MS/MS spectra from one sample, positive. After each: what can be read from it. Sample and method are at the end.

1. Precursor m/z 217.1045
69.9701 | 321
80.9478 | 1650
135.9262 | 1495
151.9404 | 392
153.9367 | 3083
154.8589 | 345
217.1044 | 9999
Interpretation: Reads as inorganic or metal-containing ion. (p = 0.80). Elutes at 8.4 min.

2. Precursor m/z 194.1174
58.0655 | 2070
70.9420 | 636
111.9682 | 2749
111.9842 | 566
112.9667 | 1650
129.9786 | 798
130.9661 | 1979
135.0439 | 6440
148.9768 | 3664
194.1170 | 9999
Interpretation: Ion C11H16NO2+, likely [M]+ of C11H16NO2; structure open. Elutes at 8.5 min.

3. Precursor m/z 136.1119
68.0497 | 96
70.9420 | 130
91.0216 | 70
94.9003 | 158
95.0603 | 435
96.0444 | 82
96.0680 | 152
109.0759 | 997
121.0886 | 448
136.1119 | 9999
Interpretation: Composition C9H14N+; not identified further. Elutes at 8.5 min.

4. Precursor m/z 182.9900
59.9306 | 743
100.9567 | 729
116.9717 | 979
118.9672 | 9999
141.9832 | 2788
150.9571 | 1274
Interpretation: Reads as inorganic or metal-containing ion. (p = 0.80). Elutes at 8.5 min.

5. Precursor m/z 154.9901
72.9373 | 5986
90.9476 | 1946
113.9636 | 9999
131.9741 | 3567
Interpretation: Reads as inorganic or metal-containing ion. (p = 0.80). Elutes at 8.6 min.

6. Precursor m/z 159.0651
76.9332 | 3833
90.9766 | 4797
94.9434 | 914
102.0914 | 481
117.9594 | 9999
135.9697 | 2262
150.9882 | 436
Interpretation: Reads as inorganic or metal-containing ion. (p = 0.80). Elutes at 8.6 min.

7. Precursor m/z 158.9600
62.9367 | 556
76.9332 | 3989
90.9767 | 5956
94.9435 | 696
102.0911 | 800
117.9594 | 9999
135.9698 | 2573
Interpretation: Reads as inorganic or metal-containing ion. (p = 0.80). Elutes at 8.6 min.

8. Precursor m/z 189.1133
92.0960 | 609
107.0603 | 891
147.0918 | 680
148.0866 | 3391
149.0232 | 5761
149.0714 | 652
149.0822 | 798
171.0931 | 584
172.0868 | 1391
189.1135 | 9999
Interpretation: Composition C10H13N4+; not identified further. Elutes at 8.7 min.

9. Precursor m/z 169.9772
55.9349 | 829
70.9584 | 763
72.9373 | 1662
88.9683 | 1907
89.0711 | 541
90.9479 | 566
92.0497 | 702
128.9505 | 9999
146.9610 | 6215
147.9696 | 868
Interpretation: Reads as inorganic or metal-containing ion. (p = 0.80). Elutes at 8.7 min.

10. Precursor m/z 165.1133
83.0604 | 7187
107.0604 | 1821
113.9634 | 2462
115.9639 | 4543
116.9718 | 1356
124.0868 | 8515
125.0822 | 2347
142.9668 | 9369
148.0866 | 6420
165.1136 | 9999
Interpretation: Best ion formula, uncertain: C8H13N4+. (p = 0.80). Elutes at 8.7 min.
Fragment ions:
  83.0604 C4H7N2+
  107.0604 C6H7N2+
  124.0868 C6H10N3+
  125.0822 C5H9N4+
  148.0866 C8H10N3+
  165.1136 C8H13N4+ precursor

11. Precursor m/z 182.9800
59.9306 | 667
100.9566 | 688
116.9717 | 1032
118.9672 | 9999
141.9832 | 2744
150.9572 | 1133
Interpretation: Reads as inorganic or metal-containing ion. (p = 0.80). Elutes at 8.7 min.

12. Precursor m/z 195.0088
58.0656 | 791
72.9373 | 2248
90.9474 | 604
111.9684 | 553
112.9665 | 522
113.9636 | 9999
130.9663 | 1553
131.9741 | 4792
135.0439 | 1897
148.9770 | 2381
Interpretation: Reads as inorganic or metal-containing ion. (p = 0.80). Elutes at 8.7 min.

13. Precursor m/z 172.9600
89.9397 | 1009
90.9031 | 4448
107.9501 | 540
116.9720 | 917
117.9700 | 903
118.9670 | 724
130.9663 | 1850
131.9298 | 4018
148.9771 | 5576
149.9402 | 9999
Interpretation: Reads as inorganic or metal-containing ion. (p = 0.80). Elutes at 8.7 min.

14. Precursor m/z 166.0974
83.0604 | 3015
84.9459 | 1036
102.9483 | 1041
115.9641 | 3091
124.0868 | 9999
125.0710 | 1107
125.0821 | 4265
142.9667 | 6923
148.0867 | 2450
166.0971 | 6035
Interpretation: Ion C8H12N3O+, likely [M+H]+ of C8H11N3O; structure open. (p = 0.81). Elutes at 8.8 min.
Fragment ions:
  83.0604 C4H7N2+
  124.0868 C6H10N3+
  125.0710 C6H9N2O+
  148.0867 C8H10N3+
  166.0971 C8H12N3O+ precursor

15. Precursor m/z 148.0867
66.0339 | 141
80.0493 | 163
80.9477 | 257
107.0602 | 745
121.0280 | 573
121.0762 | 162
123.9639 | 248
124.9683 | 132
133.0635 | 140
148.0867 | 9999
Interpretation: Composition C8H10N3+; not identified further. Elutes at 8.8 min.

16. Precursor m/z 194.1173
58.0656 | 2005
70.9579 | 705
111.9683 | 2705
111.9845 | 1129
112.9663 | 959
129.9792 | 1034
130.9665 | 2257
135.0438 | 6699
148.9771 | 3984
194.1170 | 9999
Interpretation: Ion C11H16NO2+, likely [M]+ of C11H16NO2; structure open. Elutes at 8.8 min.

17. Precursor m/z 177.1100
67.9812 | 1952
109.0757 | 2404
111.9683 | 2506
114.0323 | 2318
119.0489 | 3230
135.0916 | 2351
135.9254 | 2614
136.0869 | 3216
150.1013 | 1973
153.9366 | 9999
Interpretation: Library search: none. No confident formula. Low-mass fragments fit 109.0757 C6H9N2+. Elutes at 8.9 min.

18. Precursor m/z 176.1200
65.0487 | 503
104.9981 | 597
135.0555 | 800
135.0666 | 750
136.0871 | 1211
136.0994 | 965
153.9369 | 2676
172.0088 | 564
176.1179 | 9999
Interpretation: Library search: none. No confident formula. Low-mass fragments fit 136.0871 C7H10N3+. Elutes at 8.9 min.

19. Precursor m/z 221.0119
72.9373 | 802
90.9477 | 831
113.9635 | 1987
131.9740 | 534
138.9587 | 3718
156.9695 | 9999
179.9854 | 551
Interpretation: Reads as inorganic or metal-containing ion. (p = 0.80). Elutes at 8.9 min.

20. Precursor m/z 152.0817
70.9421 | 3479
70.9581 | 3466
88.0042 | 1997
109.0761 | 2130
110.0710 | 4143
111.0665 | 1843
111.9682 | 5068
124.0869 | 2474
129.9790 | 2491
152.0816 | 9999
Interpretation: Ion C7H10N3O+, likely [M+H]+ of C7H9N3O; structure open. Elutes at 8.9 min.

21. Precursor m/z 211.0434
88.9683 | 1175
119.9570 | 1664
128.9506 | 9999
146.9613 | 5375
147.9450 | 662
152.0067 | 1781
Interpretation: Reads as inorganic or metal-containing ion. (p = 0.80). Elutes at 9.0 min.

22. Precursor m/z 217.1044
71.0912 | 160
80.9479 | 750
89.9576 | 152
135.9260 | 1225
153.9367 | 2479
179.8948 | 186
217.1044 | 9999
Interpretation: Reads as inorganic or metal-containing ion. (p = 0.80). Elutes at 9.0 min.

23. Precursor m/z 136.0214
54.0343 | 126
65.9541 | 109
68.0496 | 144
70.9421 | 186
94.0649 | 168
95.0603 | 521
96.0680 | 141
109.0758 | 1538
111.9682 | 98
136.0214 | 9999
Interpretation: Best ion formula, uncertain: C7H6NS+. A better scan would help confirm this. Elutes at 9.0 min.

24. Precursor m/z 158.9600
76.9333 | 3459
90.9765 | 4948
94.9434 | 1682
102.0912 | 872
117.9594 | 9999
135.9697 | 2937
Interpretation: Reads as inorganic or metal-containing ion. (p = 0.80). Elutes at 9.0 min.

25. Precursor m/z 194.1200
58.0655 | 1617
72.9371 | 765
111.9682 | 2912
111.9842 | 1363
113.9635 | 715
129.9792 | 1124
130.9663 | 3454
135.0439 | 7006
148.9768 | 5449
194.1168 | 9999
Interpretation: Ion C11H16NO2+, likely [M+H]+ of C11H15NO2; structure open. Elutes at 9.0 min.

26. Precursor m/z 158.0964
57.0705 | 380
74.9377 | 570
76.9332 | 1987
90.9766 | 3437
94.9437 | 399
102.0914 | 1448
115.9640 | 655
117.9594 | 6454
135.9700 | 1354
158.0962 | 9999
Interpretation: Reads as inorganic or metal-containing ion. (p = 0.80). Elutes at 9.0 min.

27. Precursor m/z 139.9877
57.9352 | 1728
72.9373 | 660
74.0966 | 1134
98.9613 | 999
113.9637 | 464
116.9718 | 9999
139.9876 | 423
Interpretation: Probably not a sample metabolite as such: nickel adduct ion, NiC4H6N2+. (p = 0.60). Elutes at 9.0 min.

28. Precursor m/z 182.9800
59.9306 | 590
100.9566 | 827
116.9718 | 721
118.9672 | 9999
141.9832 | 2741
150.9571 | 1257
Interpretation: Reads as inorganic or metal-containing ion. (p = 0.80). Elutes at 9.0 min.

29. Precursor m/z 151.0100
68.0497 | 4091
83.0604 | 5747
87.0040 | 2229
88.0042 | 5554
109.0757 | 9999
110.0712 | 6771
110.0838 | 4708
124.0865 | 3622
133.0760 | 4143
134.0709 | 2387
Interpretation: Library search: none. No confident formula. Elutes at 9.1 min.

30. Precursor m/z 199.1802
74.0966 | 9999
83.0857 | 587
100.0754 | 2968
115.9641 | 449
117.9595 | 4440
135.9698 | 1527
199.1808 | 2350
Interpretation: Ion C11H23N2O+, likely [M+H]+ of C11H22N2O; structure open. (p = 0.77). Elutes at 9.1 min.
Fragment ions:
  74.0966 C4H12N+
  83.0857 C6H11+
  100.0754 C5H10NO+
  199.1808 C11H23N2O+ precursor
Possible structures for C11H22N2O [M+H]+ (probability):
  3-cyclohexyl-1,1-diethylurea, CCN(CC)C(=O)NC1CCCCC1, p=0.49
  other, p=0.51

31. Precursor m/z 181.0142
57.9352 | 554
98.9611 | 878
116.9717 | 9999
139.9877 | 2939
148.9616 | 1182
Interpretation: Reads as inorganic or metal-containing ion. (p = 0.80). Elutes at 9.1 min.

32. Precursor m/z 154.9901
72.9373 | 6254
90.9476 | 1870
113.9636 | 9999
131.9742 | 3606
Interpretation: Reads as inorganic or metal-containing ion. (p = 0.80). Elutes at 9.1 min.

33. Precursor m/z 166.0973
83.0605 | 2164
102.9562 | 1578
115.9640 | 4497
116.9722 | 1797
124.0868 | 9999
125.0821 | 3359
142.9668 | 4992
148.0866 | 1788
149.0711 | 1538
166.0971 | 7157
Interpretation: Ion C8H12N3O+, likely [M+H]+ of C8H11N3O; structure open. Elutes at 9.1 min.

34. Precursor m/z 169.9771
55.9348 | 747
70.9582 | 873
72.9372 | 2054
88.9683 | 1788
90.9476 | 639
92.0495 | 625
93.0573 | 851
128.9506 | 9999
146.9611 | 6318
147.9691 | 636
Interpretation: Reads as inorganic or metal-containing ion. (p = 0.80). Elutes at 9.2 min.

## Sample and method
Sample origin: Rattus norvegicus
Acquired on: Q Exactive
Preparation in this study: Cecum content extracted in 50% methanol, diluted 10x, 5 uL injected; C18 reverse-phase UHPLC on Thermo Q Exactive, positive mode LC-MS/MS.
Run details: setting: site MI; method: C18 reverse phase, positive mode, Q Exactive; extract: 50% MeOH; material: cecum
Data set: CMI - SEED - Cecum Metabolomics
Keywords: rat, cecum, SEED, CMI
Repository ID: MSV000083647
